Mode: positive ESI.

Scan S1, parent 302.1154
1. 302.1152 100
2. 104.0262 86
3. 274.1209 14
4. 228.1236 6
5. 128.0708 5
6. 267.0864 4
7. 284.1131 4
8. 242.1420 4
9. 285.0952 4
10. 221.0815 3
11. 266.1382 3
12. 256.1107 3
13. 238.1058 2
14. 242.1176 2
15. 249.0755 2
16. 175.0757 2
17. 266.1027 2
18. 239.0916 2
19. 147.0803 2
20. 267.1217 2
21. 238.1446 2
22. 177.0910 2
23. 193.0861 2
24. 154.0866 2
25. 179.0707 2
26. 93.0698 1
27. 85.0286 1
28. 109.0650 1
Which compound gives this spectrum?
Tentative composition C15H21KNO3+. Another ion of the same compound would help confirm this. Elutes at 2.5 min.
Peaks:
104.0262 = C7H4O+•
128.0708 = C6H10NO2+
274.1209 = C14H21KNO2+
302.1152 = C15H21KNO3+ precursor

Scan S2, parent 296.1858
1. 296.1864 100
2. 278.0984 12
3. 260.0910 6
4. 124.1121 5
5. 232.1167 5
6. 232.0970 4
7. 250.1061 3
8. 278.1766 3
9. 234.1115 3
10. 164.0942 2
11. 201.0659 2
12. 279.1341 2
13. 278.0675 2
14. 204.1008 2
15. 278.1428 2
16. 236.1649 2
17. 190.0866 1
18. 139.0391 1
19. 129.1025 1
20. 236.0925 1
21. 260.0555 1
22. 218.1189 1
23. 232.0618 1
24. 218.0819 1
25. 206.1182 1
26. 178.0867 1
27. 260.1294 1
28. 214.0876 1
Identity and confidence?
Tentative composition C16H26NO4+. Another ion of the same compound would help confirm this. Elutes at 2.5 min.

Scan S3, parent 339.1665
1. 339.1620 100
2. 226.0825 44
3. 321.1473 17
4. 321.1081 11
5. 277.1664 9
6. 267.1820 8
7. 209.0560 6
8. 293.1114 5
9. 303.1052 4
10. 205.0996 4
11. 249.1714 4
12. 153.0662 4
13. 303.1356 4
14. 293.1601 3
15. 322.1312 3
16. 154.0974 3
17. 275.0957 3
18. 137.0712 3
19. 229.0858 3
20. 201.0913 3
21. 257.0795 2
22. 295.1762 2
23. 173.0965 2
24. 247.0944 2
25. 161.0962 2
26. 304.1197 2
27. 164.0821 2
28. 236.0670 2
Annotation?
By mass alone: 154.0974 C7H12N3O+, 153.0662 C7H9N2O2+, 137.0712 C7H9N2O+. Elutes at 2.5 min.

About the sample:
Source given for the study: environmental samples
Mass spectrometer: Q Exactive
Run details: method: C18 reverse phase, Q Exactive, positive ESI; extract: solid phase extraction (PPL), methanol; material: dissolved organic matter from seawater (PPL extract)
Dataset: Lab ETNP 2017 and 2018
